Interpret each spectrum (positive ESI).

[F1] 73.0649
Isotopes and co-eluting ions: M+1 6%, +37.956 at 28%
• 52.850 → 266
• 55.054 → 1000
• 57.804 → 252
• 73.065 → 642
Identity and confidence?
Ion formula C4H9O+; adduct and structure open. A better scan would help confirm this. RT = 0.1 min Collision energy 35.
Peak formulas, by exact mass: 73.065 C4H9O+ (precursor) | 55.054 C4H7+ (H2O lost)
Structure candidates for C4H8O [M+H]+, most likely first: 0.10 2-methylpropanal, CC(C)C=O | 0.05 Butanone, CCC(C)=O | 0.85 other

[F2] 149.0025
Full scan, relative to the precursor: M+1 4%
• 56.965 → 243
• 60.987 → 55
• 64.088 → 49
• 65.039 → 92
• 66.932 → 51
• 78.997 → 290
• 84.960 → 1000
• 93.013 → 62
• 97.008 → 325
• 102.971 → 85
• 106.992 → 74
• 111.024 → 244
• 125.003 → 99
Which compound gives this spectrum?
Probably not a sample metabolite as such: calcium adduct ion, CaC5H5N2O+. RT = 0.1 min Collision energy 35.

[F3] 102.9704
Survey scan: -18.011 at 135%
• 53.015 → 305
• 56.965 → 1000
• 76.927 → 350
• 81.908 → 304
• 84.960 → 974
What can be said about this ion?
Likely inorganic or metal-containing ion. RT = 0.1 min Collision energy 35.

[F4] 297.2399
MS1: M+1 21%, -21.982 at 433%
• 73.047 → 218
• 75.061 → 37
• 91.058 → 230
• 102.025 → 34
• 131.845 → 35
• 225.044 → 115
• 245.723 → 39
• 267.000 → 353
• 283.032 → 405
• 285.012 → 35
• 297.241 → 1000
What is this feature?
Ion formula C16H34NaO3+; adduct and structure open. This ion alone may not settle the call. Much of the strong signal is not assigned to this ion. RT = 0.1 min Collision energy 35.

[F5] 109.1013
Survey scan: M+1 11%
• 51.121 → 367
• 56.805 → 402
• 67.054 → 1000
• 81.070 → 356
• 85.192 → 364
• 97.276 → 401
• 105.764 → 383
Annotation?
Ion formula C8H13+; adduct and structure open. Possibly formed in the source. Much of the strong signal is not assigned to this ion. RT = 0.1 min Collision energy 35.

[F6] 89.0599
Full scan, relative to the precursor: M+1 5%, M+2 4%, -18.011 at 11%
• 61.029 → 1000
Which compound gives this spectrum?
[M+H]+ of C4H8O2, probably Ethyl acetate, CCOC(C)=O. A better scan would help confirm this. RT = 0.1 min Collision energy 35.
Peak formulas, by exact mass: 61.029 C2H5O2+ (C2H4 lost)
Structure candidates for C4H8O2 [M+H]+, most likely first: 0.76 Ethyl acetate, CCOC(C)=O | 0.24 other

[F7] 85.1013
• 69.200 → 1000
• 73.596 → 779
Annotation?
Best ion formula, uncertain: C6H13+. A better scan would help confirm this. Much of the strong signal is not assigned to this ion. The spectrum may be mixed. RT = 0.1 min Collision energy 35.

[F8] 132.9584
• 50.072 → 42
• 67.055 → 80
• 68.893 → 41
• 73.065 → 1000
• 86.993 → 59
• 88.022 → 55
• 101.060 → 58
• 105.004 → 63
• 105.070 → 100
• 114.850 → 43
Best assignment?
No confident formula. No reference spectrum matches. The spectrum may be mixed. RT = 0.1 min Collision energy 35.

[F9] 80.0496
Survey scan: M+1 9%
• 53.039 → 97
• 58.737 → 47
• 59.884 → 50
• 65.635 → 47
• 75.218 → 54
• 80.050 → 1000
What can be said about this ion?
Ion formula C5H6N+; adduct and structure open. A better scan would help confirm this. RT = 0.1 min Collision energy 35.

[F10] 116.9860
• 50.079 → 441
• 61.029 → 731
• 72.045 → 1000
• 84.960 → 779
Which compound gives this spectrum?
Likely inorganic or metal-containing ion. A better scan would help confirm this. The spectrum may be mixed. RT = 0.1 min Collision energy 35.

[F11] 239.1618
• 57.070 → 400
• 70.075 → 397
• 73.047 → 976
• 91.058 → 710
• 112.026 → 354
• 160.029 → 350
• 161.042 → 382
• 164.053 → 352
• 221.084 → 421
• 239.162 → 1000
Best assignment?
Likely siloxane background ion. The spectrum may be mixed. RT = 0.1 min Collision energy 35.

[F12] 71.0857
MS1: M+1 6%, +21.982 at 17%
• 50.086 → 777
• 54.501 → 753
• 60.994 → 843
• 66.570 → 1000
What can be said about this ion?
Best ion formula, uncertain: C5H11+. Possibly formed in the source. Much of the strong signal is not assigned to this ion. RT = 0.1 min Collision energy 35.

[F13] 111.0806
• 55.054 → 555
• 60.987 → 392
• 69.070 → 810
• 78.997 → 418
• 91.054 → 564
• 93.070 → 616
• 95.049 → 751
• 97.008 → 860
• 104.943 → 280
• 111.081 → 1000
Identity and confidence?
Ion formula C7H11O+; adduct and structure open. A better scan would help confirm this. The spectrum may be mixed. RT = 0.1 min Collision energy 35.
Peak formulas, by exact mass: 111.081 C7H11O+ (precursor) | 95.049 C6H7O+ (CH4 lost) | 93.070 C7H9+ (H2O lost) | 69.070 C5H9+ (C2H2O lost) | 55.054 C4H7+ (C3H4O lost)

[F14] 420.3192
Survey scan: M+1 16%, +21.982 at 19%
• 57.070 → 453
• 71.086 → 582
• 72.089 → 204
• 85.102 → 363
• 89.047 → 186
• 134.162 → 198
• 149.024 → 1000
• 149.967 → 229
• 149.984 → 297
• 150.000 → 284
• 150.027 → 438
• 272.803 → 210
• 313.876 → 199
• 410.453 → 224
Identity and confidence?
Ion formula C26H43O4+; adduct and structure open. What was isolated is the M+1 isotope of that ion. RT = 0.1 min Collision energy 35.

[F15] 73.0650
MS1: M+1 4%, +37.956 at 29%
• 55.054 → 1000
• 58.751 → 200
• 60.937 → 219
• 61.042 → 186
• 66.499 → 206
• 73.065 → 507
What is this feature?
C4H9O+; most likely C4H8O as [M+H]+. No structure assigned. RT = 0.2 min Collision energy 35.
Peak formulas, by exact mass: 73.065 C4H9O+ (precursor) | 55.054 C4H7+ (H2O lost)
Structure candidates for C4H8O [M+H]+, most likely first: 0.16 Butanone, CCC(C)=O | 0.14 2-methylpropanal, CC(C)C=O | 0.07 Butanal, CCCC=O | 0.04 Cyclobutanol, OC1CCC1 | 0.59 other

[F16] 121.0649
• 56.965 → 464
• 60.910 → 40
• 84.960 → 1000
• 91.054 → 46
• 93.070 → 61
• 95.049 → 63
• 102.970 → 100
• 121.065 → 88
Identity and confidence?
Ion formula C8H9O+; adduct and structure open. Possibly formed in the source. Much of the strong signal is not assigned to this ion. The spectrum may be mixed. RT = 0.2 min Collision energy 35.

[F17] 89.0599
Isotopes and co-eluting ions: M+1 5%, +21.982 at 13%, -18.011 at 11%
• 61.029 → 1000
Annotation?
Ion formula C4H9O2+; adduct and structure open. RT = 0.2 min Collision energy 35.
Peak formulas, by exact mass: 61.029 C2H5O2+ (C2H4 lost)
Structure candidates for C4H8O2 [M+H]+, most likely first: 0.16 Ethyl acetate, CCOC(C)=O | 0.84 other

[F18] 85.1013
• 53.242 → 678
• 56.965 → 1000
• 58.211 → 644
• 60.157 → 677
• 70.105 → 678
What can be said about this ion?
Ion formula C6H13+; adduct and structure open. A better scan would help confirm this. Much of the strong signal is not assigned to this ion. The spectrum may be mixed. RT = 0.2 min Collision energy 35.

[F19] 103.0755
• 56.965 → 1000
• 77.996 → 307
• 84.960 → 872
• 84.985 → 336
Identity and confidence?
C5H11O2+; most likely C5H10O2 as [M+H]+. No structure assigned. Much of the strong signal is not assigned to this ion. The spectrum may be mixed. RT = 0.2 min Collision energy 35.

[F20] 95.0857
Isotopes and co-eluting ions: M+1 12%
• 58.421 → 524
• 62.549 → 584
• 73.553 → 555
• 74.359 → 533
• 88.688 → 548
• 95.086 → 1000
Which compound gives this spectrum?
Best ion formula, uncertain: C7H11+. A better scan would help confirm this. Much of the strong signal is not assigned to this ion. RT = 0.2 min Collision energy 35.

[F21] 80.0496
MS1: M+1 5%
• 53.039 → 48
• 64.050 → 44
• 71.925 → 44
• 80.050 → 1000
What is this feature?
Ion formula C5H6N+; adduct and structure open. RT = 0.2 min Collision energy 35.

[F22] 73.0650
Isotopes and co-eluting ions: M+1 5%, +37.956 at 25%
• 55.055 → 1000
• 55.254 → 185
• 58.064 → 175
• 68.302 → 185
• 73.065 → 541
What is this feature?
C4H9O+; most likely C4H8O as [M+H]+. No structure assigned. Class: Organooxygen compounds. RT = 0.2 min Collision energy 35.
Peak formulas, by exact mass: 73.065 C4H9O+ (precursor) | 55.055 C4H7+ (H2O lost)
Structure candidates for C4H8O [M+H]+, most likely first: 0.47 Butanone, CCC(C)=O | 0.11 2-methylpropanal, CC(C)C=O | 0.42 other

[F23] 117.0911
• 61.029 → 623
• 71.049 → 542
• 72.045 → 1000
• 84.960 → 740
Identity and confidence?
C6H13O2+; most likely C6H12O2 as [M+H]+. No structure assigned. Much of the strong signal is not assigned to this ion. The spectrum may be mixed. RT = 0.2 min Collision energy 35.

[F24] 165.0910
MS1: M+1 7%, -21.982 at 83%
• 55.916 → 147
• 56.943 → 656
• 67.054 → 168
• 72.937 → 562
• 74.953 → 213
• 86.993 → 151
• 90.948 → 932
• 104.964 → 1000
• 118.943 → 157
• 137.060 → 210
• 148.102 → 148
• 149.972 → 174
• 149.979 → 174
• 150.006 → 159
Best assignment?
Best ion formula, uncertain: C10H13O2+. Much of the strong signal is not assigned to this ion. RT = 0.2 min Collision energy 35.

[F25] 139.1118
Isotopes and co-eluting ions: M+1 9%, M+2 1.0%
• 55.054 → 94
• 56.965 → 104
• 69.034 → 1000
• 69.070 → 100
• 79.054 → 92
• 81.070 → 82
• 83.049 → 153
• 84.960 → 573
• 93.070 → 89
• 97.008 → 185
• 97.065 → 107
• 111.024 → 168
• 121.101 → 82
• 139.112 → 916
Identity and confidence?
C9H15O+; most likely C9H14O as [M+H]+. No structure assigned. Class: Organooxygen compounds. RT = 0.3 min Collision energy 35.
Peak formulas, by exact mass: 139.112 C9H15O+ (precursor) | 121.101 C9H13+ (H2O lost) | 97.065 C6H9O+ (C3H6 lost) | 93.070 C7H9+ (C2H6O lost) | 83.049 C5H7O+ (C4H8 lost) | 81.070 C6H9+ (C3H6O lost) | 79.054 C6H7+ (C3H8O lost) | 69.070 C5H9+ (C4H6O lost) | 69.034 C4H5O+ (C5H10 lost) | 55.054 C4H7+ (C5H8O lost)
Structure candidates for C9H14O [M+H]+, most likely first: 0.49 Isophorone, CC1=CC(=O)CC(C)(C)C1 | 0.09 3,4,5-trimethylcyclohex-2-en-1-one, CC1=CC(=O)CC(C)C1C | 0.05 3,5-dimethylcyclohept-2-en-1-one, CC1=CC(=O)CCC(C)C1 | 0.05 5-ethyl-3-methylcyclohex-2-en-1-one, CCC1CC(=O)C=C(C)C1 | 0.32 other

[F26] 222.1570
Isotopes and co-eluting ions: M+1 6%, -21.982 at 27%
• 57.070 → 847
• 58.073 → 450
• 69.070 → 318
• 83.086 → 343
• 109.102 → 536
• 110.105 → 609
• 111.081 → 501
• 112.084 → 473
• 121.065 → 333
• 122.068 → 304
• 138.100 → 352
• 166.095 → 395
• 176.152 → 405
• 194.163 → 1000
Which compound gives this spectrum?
Ion formula C14H21O2+; adduct and structure open. What was isolated is the M+1 isotope of that ion. RT = 0.3 min Collision energy 35.

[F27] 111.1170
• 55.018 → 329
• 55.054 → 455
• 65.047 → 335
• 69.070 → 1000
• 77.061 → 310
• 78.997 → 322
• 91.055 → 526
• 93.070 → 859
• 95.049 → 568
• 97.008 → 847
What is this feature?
Ion formula C8H15+; adduct and structure open. Much of the strong signal is not assigned to this ion. The spectrum may be mixed. RT = 0.3 min Collision energy 35.

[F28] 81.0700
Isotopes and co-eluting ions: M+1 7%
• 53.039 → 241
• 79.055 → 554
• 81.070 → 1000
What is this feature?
Ion formula C6H9+; adduct and structure open. RT = 0.3 min Collision energy 35.

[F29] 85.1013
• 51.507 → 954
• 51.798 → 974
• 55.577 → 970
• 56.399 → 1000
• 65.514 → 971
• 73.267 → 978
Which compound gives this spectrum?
Ion formula C6H13+; adduct and structure open. A better scan would help confirm this. Much of the strong signal is not assigned to this ion. The spectrum may be mixed. RT = 0.3 min Collision energy 35.

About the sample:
Source: Vibrio cholerae
Acquired on: Thermo Fusion Orbitrap
Sample: material: bacterial cells; strain: N16961 background; method: rp pos; factor: mutanat; sample source: Bacterial origin
Data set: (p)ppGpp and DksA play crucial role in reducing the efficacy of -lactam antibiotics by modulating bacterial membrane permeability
